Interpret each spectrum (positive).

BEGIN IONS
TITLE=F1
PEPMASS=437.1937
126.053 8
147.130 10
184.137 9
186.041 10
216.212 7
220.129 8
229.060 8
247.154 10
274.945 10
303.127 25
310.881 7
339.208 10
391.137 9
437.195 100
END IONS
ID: Best ion formula, uncertain: C24H30NaO6+. A better scan would help confirm this. Elutes at 6.0 min.

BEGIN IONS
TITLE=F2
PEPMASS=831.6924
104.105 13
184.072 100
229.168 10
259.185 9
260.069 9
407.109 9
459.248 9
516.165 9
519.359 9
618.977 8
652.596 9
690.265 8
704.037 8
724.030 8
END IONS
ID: Tentatively the lipid SM 42:0;O4 (C47H97N2O8P, [M+H-H2O]+). (p = 0.58). Elutes at 6.7 min.

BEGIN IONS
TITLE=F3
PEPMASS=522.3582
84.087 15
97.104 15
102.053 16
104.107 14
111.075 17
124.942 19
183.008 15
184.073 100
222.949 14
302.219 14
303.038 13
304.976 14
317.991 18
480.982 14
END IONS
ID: The ion is C26H53NO7P+. A better scan would help confirm this. Much of the strong signal is not assigned to this ion. Elutes at 6.8 min.

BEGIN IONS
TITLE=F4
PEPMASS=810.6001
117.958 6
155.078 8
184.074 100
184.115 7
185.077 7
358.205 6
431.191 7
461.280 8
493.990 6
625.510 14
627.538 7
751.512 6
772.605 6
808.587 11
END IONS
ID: Assigned ions: 627.538 C41H71O4+, 625.510 C34H74O7P+. Likely the lipid PC 38:4 (C46H84NO8P, [M+H]+). (p = 0.80). Elutes at 7.3 min.

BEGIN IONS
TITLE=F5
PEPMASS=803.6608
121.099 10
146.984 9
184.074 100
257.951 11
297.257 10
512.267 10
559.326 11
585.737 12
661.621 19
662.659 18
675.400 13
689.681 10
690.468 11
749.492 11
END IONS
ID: Best ion formula, uncertain: C45H92N2O7P+. Elutes at 7.8 min.

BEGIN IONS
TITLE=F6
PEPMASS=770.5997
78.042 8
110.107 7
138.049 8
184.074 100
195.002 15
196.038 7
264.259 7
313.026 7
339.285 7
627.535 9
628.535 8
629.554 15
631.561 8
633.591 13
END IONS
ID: Peaks explained: 633.591 C38H82O4P+, 627.535 C41H71O4+. Tentatively the lipid PC O-36:3 (C44H84NO7P, [M+H]+). (p = 0.57). Elutes at 8.1 min.

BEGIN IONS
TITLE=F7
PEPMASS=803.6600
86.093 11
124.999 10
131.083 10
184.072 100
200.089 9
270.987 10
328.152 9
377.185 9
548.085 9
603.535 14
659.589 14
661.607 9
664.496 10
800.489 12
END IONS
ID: Best ion formula, uncertain: C45H92N2O7P+. Elutes at 8.1 min.

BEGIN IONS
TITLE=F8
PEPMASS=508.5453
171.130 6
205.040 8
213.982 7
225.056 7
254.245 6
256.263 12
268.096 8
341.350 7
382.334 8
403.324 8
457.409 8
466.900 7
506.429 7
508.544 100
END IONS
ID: Main product ions: 256.263 C16H34NO+, 254.245 C16H32NO+. Best ion formula, uncertain: C34H70NO+. Elutes at 10.3 min.

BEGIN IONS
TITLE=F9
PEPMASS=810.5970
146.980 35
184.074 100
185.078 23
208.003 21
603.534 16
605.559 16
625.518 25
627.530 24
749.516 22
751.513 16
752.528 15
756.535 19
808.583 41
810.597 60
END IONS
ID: Fragments: 627.530 C41H71O4+, 603.534 C39H71O4+. Likely the lipid PC 38:4 (C46H84NO8P, [M+H]+). (p = 0.74). Elutes at 10.5 min.

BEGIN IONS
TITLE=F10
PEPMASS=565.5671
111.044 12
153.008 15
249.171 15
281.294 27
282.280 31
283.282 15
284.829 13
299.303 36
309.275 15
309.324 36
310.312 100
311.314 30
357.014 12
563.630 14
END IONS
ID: Tentatively N-[2-(hexadecanoylamino)ethyl]octadecanamide, CCCCCCCCCCCCCCCCCC(=O)NCCNC(=O)CCCCCCCCCCCCCCC or a related isomer (C36H72N2O2, [M+H]+). A better scan would help confirm this. (p = 0.69). Elutes at 10.8 min.
Structure candidates for C36H72N2O2 [M+H]+, most likely first: N-[2-(hexadecanoylamino)ethyl]octadecanamide, CCCCCCCCCCCCCCCCCC(=O)NCCNC(=O)CCCCCCCCCCCCCCC (69%); none of these (31%)

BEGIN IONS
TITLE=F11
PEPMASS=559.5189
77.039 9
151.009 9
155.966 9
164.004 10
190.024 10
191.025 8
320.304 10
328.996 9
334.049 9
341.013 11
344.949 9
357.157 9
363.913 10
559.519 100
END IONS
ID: Best ion formula, uncertain: C34H68N2NaO2+. Another ion of the same compound would help confirm this. Elutes at 11.0 min.

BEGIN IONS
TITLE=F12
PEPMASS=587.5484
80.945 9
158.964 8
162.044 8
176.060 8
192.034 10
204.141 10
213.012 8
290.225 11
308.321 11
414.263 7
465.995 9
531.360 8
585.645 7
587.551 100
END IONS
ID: Best ion formula, uncertain: C36H72N2NaO2+. Another ion of the same compound would help confirm this. Elutes at 11.0 min.

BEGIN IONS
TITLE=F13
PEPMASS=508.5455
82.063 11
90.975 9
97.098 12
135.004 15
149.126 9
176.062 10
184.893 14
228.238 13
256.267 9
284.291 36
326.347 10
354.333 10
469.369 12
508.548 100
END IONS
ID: Best ion formula, uncertain: C34H70NO+. A better scan would help confirm this. Much of the strong signal is not assigned to this ion. Elutes at 11.3 min.

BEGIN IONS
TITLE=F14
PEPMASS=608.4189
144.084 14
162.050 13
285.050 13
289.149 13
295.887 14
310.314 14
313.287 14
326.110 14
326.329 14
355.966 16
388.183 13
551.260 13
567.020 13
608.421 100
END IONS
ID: Best ion formula, uncertain: C36H60NNaO3P+. Another ion of the same compound would help confirm this. Elutes at 11.7 min.

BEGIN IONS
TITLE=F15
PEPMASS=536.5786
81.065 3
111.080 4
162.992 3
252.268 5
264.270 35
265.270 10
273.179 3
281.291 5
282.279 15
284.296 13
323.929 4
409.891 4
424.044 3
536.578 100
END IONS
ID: Best ion formula, uncertain: C36H74NO+. A better scan would help confirm this. (p = 0.79). Elutes at 12.5 min.
Structure candidates for C36H73NO [M+H]+, most likely first: N-octadecyloctadecanamide, CCCCCCCCCCCCCCCCCCNC(=O)CCCCCCCCCCCCCCCCC (28%); 16-methyl-N-(16-methylheptadecyl)heptadecanamide, CC(C)CCCCCCCCCCCCCCCNC(=O)CCCCCCCCCCCCCCC(C)C (13%); none of these (59%)

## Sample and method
Source given for the study: Homo sapiens
Acquired on: maXis
Preparation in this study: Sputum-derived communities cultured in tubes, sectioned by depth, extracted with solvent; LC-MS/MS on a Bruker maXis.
Sample metadata: material: sputum culture section; treatment: untreated
Project: 3D WinCF Tubes
Repository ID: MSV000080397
